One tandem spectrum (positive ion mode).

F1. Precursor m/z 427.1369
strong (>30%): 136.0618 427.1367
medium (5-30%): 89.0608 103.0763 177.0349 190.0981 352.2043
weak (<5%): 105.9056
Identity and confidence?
Ion formula probably C18H28KO9+. Another ion of the same compound would help confirm this. Some main peaks are unassigned, so the spectrum may be mixed. RT = 26 s

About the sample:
Source: Homo sapiens
Mass spectrometer: Q Exactive
Study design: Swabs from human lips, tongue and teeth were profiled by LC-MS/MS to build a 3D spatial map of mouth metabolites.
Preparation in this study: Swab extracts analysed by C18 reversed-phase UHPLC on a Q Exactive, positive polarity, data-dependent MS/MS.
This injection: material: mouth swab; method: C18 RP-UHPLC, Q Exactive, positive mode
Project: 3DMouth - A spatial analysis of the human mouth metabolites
Tags: Human, Swab, Mouth, Teeth
MassIVE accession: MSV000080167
